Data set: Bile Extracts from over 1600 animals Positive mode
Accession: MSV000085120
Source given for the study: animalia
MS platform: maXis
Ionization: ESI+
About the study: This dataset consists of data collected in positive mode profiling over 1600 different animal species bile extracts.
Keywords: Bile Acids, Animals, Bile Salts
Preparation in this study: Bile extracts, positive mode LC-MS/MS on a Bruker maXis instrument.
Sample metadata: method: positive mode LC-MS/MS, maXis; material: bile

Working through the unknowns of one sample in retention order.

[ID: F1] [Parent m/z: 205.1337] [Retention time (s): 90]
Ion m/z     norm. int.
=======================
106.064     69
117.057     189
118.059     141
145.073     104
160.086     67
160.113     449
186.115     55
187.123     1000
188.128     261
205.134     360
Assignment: Mass differences fit H2O to 187.123, CH3NO to 160.113. Candidate ion formulas, none certain: C12H17N2O+ (score 0.89, explains 48%). The first would be C12H16N2O as [M+H]+. Assuming C12H17N2O+: main product ions: 187.123 C12H15N2+, 160.113 C11H14N+, 106.064 C7H8N+. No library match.

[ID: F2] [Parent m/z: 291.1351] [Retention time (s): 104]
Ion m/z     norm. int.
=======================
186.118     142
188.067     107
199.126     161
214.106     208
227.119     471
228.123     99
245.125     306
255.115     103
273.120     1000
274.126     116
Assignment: Ion C15H19N2O4+, likely [M+H]+ of C15H18N2O4; structure open. (p = 0.90).
Assigned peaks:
  273.120 C15H17N2O3+ (loss of H2O)
  245.125 C14H17N2O2+ (loss of CH2O2)
  227.119 C14H15N2O+ (loss of CH2O2 + H2O)
  214.106 C10H16NO4+ (loss of C5H3N)

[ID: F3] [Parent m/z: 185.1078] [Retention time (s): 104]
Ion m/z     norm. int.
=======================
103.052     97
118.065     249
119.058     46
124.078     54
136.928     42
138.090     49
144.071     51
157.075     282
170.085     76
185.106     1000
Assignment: The ion is C12H13N2+. A better scan would help confirm this.

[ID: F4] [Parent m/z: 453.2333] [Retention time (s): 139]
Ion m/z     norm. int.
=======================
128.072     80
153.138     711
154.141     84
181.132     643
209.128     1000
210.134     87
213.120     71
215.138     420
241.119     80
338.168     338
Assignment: Ion C21H33N4O7+, likely [M+H]+ of C21H32N4O7; structure open. Class: Polypeptides. (p = 0.86).
Assigned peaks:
  338.168 C16H24N3O5+
  241.119 C11H17N2O4+
  215.138 C10H19N2O3+
  213.120 C5H17N4O5+
  209.128 C11H17N2O2+
  181.132 C10H17N2O+
  153.138 C9H17N2+

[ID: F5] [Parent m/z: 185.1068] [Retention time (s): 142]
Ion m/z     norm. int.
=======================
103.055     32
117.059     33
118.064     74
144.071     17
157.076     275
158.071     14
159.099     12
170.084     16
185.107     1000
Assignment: Ion C12H13N2+, likely [M+H]+ of C12H12N2; structure open. A better scan would help confirm this. (p = 0.76).
Chance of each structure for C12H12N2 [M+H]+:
  2,3-dihydro-1H-cyclopenta[b]quinolin-9-amine, Nc1c2c(nc3ccccc13)CCC2: 0.12
  1,2,3,4-Tetrahydrophenazine, c1ccc2nc3c(nc2c1)CCCC3: 0.03
  none of these: 0.85
Assigned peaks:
  185.107 C12H13N2+ precursor
  157.076 C10H9N2+ (loss of C2H4)
  118.064 C8H8N+ (loss of C4H5N)
  103.055 C8H7+ (loss of C4H6N2)

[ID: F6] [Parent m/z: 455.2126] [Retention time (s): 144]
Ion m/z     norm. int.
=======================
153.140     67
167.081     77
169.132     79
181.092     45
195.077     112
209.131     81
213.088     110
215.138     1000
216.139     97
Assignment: The ion is C20H31N4O8+. A better scan would help confirm this. (p = 0.94).
Chance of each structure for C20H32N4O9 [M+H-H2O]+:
  CC(C)C(NC(=O)C1CCCN1C(=O)C(CCC(=O)O)NC(=O)C(N)CCC(=O)O)C(=O)O (in silico): 0.17
  none of these: 0.83
Assigned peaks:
  215.138 C10H19N2O3+
  209.131 C16H17+
  195.077 C9H11N2O3+
  181.092 C4H13N4O4+
  169.132 C9H17N2O+
  167.081 C8H11N2O2+

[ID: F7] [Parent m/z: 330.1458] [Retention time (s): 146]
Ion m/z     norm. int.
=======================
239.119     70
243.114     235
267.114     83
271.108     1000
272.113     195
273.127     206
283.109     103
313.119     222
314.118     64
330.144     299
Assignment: Mass differences fit NH3 to 313.119. Candidate ion formulas, none certain: C12H25N3NaO4S+ (score 0.25, explains 86%); C17H20N3O4+ (score 0.25, explains 76%); C14H24N3O4S+ (score 0.19, explains 79%). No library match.

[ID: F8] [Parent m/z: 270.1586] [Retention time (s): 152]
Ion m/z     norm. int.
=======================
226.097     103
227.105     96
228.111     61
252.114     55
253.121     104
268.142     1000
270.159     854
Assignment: Candidate ion formulas, none certain: C16H20N3O+ (score 0.81, explains 62%). The first would be C16H19N3O as [M+H]+. Assuming C16H20N3O+: fragment formulas: 228.111 C13H14N3O+, 226.097 C13H12N3O+. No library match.

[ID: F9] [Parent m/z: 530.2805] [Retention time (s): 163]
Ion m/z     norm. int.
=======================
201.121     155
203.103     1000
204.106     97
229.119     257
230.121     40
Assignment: Tentative composition C23H40N5O9+. (p = 0.51).
Assigned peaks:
  203.103 C8H15N2O4+

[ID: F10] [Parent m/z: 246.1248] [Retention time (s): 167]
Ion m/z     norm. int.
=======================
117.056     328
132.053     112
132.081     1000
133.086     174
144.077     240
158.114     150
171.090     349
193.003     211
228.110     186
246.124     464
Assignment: Candidate ion formulas, none certain: C13H16N3O2+ (score 0.57, explains 46%). The first would be C13H15N3O2 as [M+H]+. Assuming C13H16N3O2+: fragments: 171.090 C11H11N2+, 144.077 C5H10N3O2+, 132.081 C9H10N+. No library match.

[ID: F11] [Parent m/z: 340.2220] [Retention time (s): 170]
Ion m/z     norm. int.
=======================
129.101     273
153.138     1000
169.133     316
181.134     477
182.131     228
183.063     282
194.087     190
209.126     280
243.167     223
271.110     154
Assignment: Candidate ion formulas, none certain: C17H30N3O4+ (score 0.13, explains 53%). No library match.

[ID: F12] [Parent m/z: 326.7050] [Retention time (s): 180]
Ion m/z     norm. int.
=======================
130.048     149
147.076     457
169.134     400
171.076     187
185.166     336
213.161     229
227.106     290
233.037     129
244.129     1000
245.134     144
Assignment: Formula: undetermined. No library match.

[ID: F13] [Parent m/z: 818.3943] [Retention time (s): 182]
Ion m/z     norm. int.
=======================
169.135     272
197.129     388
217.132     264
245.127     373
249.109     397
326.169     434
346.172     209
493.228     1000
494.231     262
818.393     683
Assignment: Ion C38H56N7O13+, likely [M+H]+ of C38H55N7O13; structure open. (p = 0.87).
Chance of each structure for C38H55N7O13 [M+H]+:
  CC(C)C(NC(=O)C1CCCN1)C(=O)NC(CCC(=O)O)C(=O)N1CCCC1C(=O)NC(Cc1ccccc1)C(=O)NC(C(=O)NC(CCC(=O)O)C(=O)O)C(C)O (in silico): 0.19
  none of these: 0.81
Assigned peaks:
  818.393 C38H56N7O13+ precursor
  245.127 C14H17N2O2+
  217.132 C13H17N2O+
  197.129 C10H17N2O2+

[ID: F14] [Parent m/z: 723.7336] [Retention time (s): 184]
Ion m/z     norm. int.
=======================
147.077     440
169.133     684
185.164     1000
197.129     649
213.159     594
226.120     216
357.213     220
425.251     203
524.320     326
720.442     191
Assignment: Candidate ion formulas, none certain: C46H95N2O3+ (score 0.57, explains 61%). The first would be C46H94N2O3 as [M+H]+. Assuming C46H95N2O3+: main product ions: 213.159 C11H21N2O2+, 185.164 C10H21N2O+, 169.133 C9H17N2O+, 147.077 C5H11N2O3+. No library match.

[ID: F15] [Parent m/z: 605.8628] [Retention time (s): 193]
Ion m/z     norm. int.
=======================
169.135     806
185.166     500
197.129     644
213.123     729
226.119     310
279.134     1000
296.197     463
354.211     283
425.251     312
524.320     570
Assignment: By mass alone: 169.135 C9H17N2O+. Formula: undetermined. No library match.

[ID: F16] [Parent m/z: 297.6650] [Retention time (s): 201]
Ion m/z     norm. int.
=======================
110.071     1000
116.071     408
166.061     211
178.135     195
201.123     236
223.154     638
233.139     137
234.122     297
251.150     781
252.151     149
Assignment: Formula: undetermined. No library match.

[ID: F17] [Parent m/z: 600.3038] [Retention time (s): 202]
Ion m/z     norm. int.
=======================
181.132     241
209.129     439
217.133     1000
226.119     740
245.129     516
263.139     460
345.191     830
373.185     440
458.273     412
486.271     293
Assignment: Formula: undetermined. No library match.

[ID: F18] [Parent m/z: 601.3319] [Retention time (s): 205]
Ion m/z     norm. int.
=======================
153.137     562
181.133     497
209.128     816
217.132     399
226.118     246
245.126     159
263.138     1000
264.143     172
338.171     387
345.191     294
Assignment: Formula: undetermined. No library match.

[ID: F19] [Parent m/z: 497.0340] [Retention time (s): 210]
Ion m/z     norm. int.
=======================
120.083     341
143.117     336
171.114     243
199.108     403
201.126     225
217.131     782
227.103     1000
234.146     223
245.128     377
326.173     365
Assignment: Formula: undetermined. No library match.

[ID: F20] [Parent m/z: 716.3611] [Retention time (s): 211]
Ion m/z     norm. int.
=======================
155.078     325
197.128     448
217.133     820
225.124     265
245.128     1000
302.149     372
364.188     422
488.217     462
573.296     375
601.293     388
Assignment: Formula: undetermined. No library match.

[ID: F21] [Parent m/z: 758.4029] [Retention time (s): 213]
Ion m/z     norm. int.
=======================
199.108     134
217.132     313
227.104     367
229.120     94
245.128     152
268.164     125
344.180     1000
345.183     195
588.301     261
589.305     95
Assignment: Ion C37H56N7O10+, likely [M+H]+ of C37H55N7O10; structure open. Class: Carboxylic acids and derivatives. (p = 0.86).
Chance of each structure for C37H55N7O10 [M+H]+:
  CC(NC(=O)C(N)C(C)C)C(=O)N1CCCC1C(=O)NC(Cc1ccccc1)C(=O)N1CCCC1C(=O)NC(CCC(=O)O)C(=O)NC(C(=O)O)C(C)C (in silico): 0.22
  none of these: 0.78
Assigned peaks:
  268.164 C13H22N3O3+
  245.128 C14H17N2O2+
  217.132 C13H17N2O+
  199.108 C9H15N2O3+

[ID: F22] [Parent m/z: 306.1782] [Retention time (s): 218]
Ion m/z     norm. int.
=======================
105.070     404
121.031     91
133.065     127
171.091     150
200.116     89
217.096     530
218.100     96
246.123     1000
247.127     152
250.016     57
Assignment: Ion C16H24N3O3+, likely [M+H]+ of C16H23N3O3; structure open. (p = 0.88).
Assigned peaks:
  246.123 C13H16N3O2+ (loss of C3H8O)
  217.096 C12H13N2O2+ (loss of C4H11NO)
  200.116 C12H14N3+
  171.091 C11H11N2+
  133.065 C9H9O+
  105.070 C8H9+

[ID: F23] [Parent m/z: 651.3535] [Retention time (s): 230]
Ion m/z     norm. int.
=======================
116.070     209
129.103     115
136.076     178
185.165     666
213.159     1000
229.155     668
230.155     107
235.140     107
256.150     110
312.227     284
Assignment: By mass alone: 129.103 C6H13N2O+, 116.070 C5H10NO2+. Formula: undetermined. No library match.

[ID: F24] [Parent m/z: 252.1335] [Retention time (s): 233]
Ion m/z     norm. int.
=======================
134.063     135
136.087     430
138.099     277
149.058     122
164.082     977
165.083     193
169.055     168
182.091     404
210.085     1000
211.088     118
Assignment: Tentative composition C12H18N3O3+. (p = 0.54).
Assigned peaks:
  210.085 C9H12N3O3+ (loss of C3H6)
  182.091 C8H12N3O2+ (loss of C4H6O)
  164.082 C8H10N3O+ (loss of C4H8O2)
  149.058 C9H9O2+
  136.087 C7H10N3+

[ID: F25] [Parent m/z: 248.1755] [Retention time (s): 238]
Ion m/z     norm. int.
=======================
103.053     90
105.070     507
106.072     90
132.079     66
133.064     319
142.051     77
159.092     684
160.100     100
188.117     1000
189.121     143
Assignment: Candidate ion formulas, none certain: C14H22N3O+ (score 0.61, explains 63%). The first would be C14H21N3O as [M+H]+. Assuming C14H22N3O+: peaks explained: 188.117 C11H14N3+, 159.092 C10H11N2+, 133.064 C9H9O+, 105.070 C8H9+, 103.053 C8H7+. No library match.

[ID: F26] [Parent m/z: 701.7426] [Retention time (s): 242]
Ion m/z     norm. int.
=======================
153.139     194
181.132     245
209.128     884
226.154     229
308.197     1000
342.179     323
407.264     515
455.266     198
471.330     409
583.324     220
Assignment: By mass alone: 153.139 C9H17N2+. Formula: undetermined. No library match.

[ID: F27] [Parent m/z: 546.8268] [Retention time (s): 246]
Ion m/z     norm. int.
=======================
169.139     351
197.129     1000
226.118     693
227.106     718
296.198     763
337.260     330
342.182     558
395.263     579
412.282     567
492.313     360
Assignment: Formula: undetermined. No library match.

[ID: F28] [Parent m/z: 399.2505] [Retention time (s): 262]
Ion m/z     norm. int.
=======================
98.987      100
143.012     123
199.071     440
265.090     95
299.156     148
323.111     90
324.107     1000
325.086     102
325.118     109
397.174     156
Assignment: Tentative composition C18H40O7P+. Much of the strong signal is not assigned to this ion.

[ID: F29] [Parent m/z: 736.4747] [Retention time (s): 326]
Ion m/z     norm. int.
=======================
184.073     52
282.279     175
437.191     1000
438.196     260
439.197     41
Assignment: Candidate ion formulas, none certain: C37H71NO11P+ (score 0.10, explains 93%). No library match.

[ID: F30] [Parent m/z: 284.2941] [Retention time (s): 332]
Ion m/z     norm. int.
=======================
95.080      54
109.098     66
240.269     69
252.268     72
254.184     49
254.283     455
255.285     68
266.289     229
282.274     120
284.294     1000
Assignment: Tentative composition C18H38NO+.

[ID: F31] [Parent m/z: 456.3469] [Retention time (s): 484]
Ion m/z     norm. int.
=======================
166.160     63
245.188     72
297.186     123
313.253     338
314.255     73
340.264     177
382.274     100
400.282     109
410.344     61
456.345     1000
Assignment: Tentative composition C29H46NO3+. (p = 0.54).
Assigned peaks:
  456.345 C29H46NO3+ precursor
  410.344 C28H44NO+ (loss of CH2O2)
  400.282 C25H38NO3+ (loss of C4H8)
  382.274 C25H36NO2+ (loss of C4H10O)
  340.264 C23H34NO+
  313.253 C22H33O+
  297.186 C20H25O2+
  245.188 C17H25O+
  166.160 C11H20N+

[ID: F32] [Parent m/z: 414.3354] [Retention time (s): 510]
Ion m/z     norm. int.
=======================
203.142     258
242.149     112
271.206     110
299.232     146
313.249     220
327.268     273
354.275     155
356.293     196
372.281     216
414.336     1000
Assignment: Tentative composition C27H44NO2+. (p = 0.84).
Chance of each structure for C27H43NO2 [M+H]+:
  Solasodine, CC1CCC2(NC1)OC1CC3C4CC=C5CC(O)CCC5(C)C4CCC3(C)C1C2C: 0.06
  CC1CCC2(NC1)OC1CC3C4CC=C5CC(O)CCC5(C)C4CCC3C1(C)C2C: 0.04
  5alpha-Spirosolan-3-on, CC1CCC2(NC1)OC1CC3C4CCC5CC(=O)CCC5(C)C4CCC3(C)C1C2C: 0.03
  none of these: 0.87
Assigned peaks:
  414.336 C27H44NO2+ precursor
  356.293 C24H38NO+ (loss of C3H6O)
  354.275 C24H36NO+ (loss of C3H8O)
  327.268 C23H35O+ (loss of C4H9NO)
  313.249 C22H33O+
  271.206 C19H27O+
  203.142 C14H19O+

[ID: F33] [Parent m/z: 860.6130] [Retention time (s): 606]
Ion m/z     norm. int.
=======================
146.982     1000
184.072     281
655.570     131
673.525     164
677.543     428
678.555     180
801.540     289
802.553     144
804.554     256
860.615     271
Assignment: Likely the lipid PC 42:7 (C50H86NO8P, [M+H]+). (p = 0.76).
Assigned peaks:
  860.615 C50H87NO8P+ precursor
  804.554 C46H79NO8P+ (loss of C4H8)
  801.540 C47H78O8P+ (loss of C3H9N)
  184.072 C5H15NO4P+
  146.982 C4H4O4P+

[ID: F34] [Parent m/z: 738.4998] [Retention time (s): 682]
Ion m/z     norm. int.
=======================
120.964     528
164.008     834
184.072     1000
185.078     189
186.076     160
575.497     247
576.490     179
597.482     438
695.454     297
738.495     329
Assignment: Tentative composition C39H74NNaO8P+. Class: Glycerophospholipids. (p = 0.62).
Assigned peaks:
  738.495 C39H74NNaO8P+ precursor
  695.454 C37H69NaO8P+ (loss of C2H5N)
  597.482 C37H66NaO4+
  164.008 C2H8NNaO4P+
